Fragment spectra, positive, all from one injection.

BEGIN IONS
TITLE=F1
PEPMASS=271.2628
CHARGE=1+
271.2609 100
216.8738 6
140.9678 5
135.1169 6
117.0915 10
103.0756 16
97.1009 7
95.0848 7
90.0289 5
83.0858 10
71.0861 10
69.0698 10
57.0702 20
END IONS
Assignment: Ranked ion formulas (unconfirmed): C17H35O2+ (74% of fragment height). The first would be C17H34O2 as [M+H]+. Under C17H35O2+: assigned ions: 135.1169 C10H15+, 117.0915 C6H13O2+, 103.0756 C5H11O2+, 97.1009 C7H13+, 95.0848 C7H11+, 83.0858 C6H11+, 71.0861 C5H11+, 69.0698 C5H9+, 57.0702 C4H9+. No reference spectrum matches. Eluted at 16.2 min. Collision energy 32.

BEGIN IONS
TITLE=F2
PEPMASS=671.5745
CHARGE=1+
671.5753 100 C45H76NaO2+ precursor
369.3558 4
367.1967 5
303.2290 48 C18H32NaO2+
258.0231 2
192.8699 1
175.1484 2
161.1329 5 C12H17+
149.1325 2
147.1177 4 C11H15+
135.1165 3 C10H15+
127.0962 2
121.1008 2 C9H13+
109.1007 4 C8H13+
105.0699 1
95.0857 3 C7H11+
81.0693 2 C6H9+
80.9480 2
END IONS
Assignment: A weak lead: CE 18:2, C45H76O2, [M+Na]+. Confidence 0.56. Eluted at 16.3 min. Collision energy 32.

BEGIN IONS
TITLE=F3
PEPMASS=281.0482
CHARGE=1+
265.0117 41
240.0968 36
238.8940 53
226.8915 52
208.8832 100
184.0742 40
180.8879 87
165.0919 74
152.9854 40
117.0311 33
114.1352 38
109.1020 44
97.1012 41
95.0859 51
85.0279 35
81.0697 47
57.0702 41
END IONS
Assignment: Reads as inorganic or metal-containing ion. Confidence 0.80. The spectrum may be mixed. Eluted at 16.3 min. Collision energy 32.

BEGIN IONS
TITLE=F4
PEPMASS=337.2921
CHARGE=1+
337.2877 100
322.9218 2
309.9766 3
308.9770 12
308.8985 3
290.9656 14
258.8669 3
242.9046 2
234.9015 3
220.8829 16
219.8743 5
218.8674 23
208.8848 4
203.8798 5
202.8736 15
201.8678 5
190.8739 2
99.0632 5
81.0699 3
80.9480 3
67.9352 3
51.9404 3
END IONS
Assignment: Fragments with one fitting formula: 81.0699 C6H9+. Formula: undetermined. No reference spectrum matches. The spectrum may be mixed. Eluted at 16.2 min. Collision energy 32.

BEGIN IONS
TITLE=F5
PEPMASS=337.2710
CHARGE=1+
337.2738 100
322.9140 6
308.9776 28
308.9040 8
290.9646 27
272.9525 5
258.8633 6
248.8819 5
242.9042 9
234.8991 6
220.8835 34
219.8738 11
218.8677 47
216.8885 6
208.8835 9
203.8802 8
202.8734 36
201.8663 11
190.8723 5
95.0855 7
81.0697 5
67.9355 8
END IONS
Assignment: Fragments with one fitting formula: 95.0855 C7H11+, 81.0697 C6H9+. Formula: undetermined. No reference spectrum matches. The spectrum may be mixed. Eluted at 16.3 min. Collision energy 32.

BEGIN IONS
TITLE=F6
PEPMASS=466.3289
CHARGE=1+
448.3143 16
423.2857 48 C21H44O6P+ loss of C2H5N
388.2083 19
314.2792 16
313.2697 11
307.2992 9 C21H39O+
195.9789 13
194.9802 12
173.0210 74 C3H10O6P+
155.0113 23 C3H8O5P+
142.0256 16 C2H9NO4P+
111.1172 21 C8H15+
98.9842 46 H4O4P+
97.1014 30 C7H13+
95.0854 11 C7H11+
83.0853 25 C6H11+
75.0444 14 C3H7O2+
71.0855 11 C5H11+
69.0699 18 C5H9+
62.0602 100 C2H8NO+
57.0703 14 C4H9+
55.0544 10 C4H7+
END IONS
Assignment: Likely formula C23H48NO6P ([M+H]+, ion C23H49NO6P+). Confidence 0.96. Eluted at 16.2 min. Collision energy 32.

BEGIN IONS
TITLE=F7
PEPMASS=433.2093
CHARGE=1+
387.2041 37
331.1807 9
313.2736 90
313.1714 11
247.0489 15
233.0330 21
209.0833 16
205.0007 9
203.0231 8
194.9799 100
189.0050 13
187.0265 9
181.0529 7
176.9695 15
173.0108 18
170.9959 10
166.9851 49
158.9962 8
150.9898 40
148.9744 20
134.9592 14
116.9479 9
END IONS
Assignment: Losses from the precursor: CH2O2 to 387.2041. Formula: undetermined. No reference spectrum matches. Eluted at 16.2 min. Collision energy 32.

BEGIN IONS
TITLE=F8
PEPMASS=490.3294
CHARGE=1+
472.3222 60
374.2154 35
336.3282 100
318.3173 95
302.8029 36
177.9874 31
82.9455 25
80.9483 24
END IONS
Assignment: The ion is C25H49NO6P+. This scan alone may not settle the call. Eluted at 16.3 min. Collision energy 32.

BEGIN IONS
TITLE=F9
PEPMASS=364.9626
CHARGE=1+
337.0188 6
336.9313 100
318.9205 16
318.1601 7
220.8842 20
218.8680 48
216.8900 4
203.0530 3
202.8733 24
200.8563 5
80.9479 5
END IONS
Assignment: Reads as inorganic or metal-containing ion. Confidence 0.80. The spectrum may be mixed. Eluted at 16.2 min. Collision energy 32.

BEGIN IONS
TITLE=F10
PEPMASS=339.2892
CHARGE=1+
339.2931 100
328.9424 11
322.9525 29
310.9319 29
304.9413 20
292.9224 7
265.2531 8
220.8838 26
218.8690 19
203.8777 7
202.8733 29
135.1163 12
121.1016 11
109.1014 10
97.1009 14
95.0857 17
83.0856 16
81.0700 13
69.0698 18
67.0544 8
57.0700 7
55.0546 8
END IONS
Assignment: Fragments with one fitting formula: 135.1163 C10H15+, 121.1016 C9H13+, 109.1014 C8H13+, 97.1009 C7H13+, 95.0857 C7H11+, 83.0856 C6H11+, 81.0700 C6H9+, 69.0698 C5H9+, 67.0544 C5H7+, 57.0700 C4H9+, 55.0546 C4H7+. Formula: undetermined. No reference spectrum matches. The spectrum may be mixed. Eluted at 16.3 min. Collision energy 32.

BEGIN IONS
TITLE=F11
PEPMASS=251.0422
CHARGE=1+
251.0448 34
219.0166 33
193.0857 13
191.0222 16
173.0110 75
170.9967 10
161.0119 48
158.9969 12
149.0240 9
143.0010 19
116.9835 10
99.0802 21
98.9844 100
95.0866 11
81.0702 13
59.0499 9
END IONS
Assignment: Reads as metal adduct ion. Confidence 0.53. Eluted at 16.3 min. Collision energy 32.

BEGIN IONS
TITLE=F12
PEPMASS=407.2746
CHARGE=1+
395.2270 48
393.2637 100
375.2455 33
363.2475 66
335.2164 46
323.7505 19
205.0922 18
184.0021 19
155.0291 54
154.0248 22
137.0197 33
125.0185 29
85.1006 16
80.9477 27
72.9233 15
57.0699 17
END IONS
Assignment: Fragments with one fitting formula: 85.1006 C6H13+, 57.0699 C4H9+. Formula: undetermined. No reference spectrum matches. Eluted at 16.2 min. Collision energy 32.

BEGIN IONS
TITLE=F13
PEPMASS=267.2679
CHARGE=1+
267.2692 19 C18H35O+ precursor
238.9662 57
220.9571 62
211.9617 22
123.1166 30 C9H15+
120.9794 17
118.9647 11
111.1171 20 C8H15+
109.1013 55 C8H13+
106.9636 91
104.9483 35
97.1013 40 C7H13+
95.0856 100 C7H11+
85.1013 35 C6H13+
83.0859 44 C6H11+
81.0701 57 C6H9+
80.9479 13
71.0857 51 C5H11+
69.0700 24 C5H9+
67.0547 33 C5H7+
57.0702 62 C4H9+
55.0548 19 C4H7+
END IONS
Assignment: Tentative composition C18H35O+. Confidence 0.52. The spectrum may be mixed. Eluted at 16.3 min. Collision energy 32.

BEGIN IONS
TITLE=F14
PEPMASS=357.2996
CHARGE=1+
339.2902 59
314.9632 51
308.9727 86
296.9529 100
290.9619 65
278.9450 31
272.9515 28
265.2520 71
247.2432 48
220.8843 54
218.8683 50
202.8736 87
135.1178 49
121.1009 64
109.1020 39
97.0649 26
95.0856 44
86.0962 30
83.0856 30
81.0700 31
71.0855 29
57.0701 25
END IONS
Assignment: Losses from the precursor: H2O to 339.2902. Fragments with one fitting formula: 121.1009 C9H13+, 97.0649 C6H9O+, 95.0856 C7H11+, 86.0962 C5H12N+, 83.0856 C6H11+, 81.0700 C6H9+, 71.0855 C5H11+, 57.0701 C4H9+. Formula: undetermined. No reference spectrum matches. The spectrum may be mixed. Eluted at 16.3 min. Collision energy 32.

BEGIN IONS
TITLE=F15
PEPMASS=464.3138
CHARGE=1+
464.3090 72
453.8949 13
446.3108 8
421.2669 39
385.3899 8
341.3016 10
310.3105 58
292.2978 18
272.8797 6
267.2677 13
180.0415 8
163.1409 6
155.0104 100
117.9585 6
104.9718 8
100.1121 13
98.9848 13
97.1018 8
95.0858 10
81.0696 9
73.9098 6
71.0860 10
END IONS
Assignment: Fragments with one fitting formula: 100.1121 C6H14N+, 97.1018 C7H13+, 95.0858 C7H11+, 81.0696 C6H9+, 71.0860 C5H11+. Formula: undetermined. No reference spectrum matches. Eluted at 16.3 min. Collision energy 32.

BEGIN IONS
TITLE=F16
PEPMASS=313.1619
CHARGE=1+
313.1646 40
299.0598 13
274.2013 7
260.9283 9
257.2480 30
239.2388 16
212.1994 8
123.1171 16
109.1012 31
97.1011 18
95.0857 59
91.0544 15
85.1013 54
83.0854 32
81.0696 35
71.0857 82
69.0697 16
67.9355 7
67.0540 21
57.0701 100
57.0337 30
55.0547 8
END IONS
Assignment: Ranked ion formulas (unconfirmed): C20H25OS+ (79% of fragment height). Under C20H25OS+: assigned ions: 123.1171 C9H15+, 109.1012 C8H13+, 97.1011 C7H13+, 95.0857 C7H11+, 91.0544 C7H7+, 85.1013 C6H13+, 83.0854 C6H11+, 81.0696 C6H9+, 71.0857 C5H11+, 69.0697 C5H9+, 67.0540 C5H7+, 57.0701 C4H9+, 57.0337 C3H5O+, 55.0547 C4H7+. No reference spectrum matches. The spectrum may be mixed. Eluted at 16.2 min. Collision energy 32.

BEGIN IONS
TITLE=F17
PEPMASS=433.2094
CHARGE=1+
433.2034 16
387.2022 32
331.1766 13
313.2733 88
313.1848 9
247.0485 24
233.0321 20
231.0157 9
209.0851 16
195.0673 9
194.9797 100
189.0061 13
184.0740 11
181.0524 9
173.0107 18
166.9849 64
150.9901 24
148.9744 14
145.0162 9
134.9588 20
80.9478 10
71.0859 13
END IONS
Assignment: Fragments with one fitting formula: 71.0859 C5H11+. Formula: undetermined. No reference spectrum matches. Eluted at 16.3 min. Collision energy 32.

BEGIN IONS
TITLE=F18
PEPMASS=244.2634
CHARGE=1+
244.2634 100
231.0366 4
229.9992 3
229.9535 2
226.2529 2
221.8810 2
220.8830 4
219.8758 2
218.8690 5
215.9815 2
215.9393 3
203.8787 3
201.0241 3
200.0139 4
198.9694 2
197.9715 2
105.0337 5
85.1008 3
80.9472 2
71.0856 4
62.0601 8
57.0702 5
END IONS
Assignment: Likely formula C15H33NO ([M+H]+, ion C15H34NO+). Eluted at 16.2 min. Collision energy 32.

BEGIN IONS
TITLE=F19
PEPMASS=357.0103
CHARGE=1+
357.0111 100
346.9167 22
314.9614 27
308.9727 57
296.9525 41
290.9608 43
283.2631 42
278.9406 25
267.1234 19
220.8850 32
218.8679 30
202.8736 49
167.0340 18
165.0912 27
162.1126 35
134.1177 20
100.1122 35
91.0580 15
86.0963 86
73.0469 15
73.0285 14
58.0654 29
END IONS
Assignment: Reads as inorganic or metal-containing ion. Confidence 0.80. Eluted at 16.2 min. Collision energy 32.

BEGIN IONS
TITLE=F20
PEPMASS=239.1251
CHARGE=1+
227.0213 17
225.0425 67
224.9517 24
207.1008 18
206.9907 12
180.9621 22
137.1331 12 C10H17+
133.0864 23 C6H13O3+
109.1008 43 C8H13+
105.0344 15 C7H5O+
99.0797 17 C6H11O+
97.1011 27 C7H13+
95.0856 100 C7H11+
89.0599 32 C4H9O2+
85.1011 38 C6H13+
83.0853 29 C6H11+
81.0699 52 C6H9+
71.0855 69 C5H11+
69.0702 21 C5H9+
67.0544 23 C5H7+
57.0702 85 C4H9+
55.0545 14 C4H7+
END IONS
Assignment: Tentative composition C11H20NaO4+. Confidence 0.54. The spectrum may be mixed. Eluted at 16.3 min. Collision energy 32.

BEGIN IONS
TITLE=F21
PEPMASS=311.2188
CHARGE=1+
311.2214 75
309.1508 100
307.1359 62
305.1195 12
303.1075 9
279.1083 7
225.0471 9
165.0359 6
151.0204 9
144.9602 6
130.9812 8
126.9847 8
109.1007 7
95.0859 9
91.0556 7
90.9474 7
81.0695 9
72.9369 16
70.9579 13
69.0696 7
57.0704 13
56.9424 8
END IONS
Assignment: Reads as siloxane background ion. This scan alone may not settle the call. Confidence 0.93. Eluted at 16.2 min. Collision energy 32.

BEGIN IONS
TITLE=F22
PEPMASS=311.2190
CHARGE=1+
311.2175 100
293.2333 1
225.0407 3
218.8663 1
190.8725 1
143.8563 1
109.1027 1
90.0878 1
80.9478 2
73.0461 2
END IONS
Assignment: Reads as siloxane background ion. This scan alone may not settle the call. Confidence 0.93. The spectrum may be mixed. Eluted at 16.3 min. Collision energy 32.

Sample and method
Source: Homo sapiens
Acquired on: Thermo Q Exactive HF-X Orbitrap
Study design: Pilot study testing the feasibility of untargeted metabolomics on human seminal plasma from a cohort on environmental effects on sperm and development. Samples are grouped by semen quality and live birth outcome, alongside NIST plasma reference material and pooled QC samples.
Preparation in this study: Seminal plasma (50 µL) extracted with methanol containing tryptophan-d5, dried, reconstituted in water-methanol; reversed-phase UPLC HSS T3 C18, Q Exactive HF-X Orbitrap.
This injection: birth outcome: Live birth; clinical group: normal semen quality; material: seminal plasma; seminal quality: NSQ
Title: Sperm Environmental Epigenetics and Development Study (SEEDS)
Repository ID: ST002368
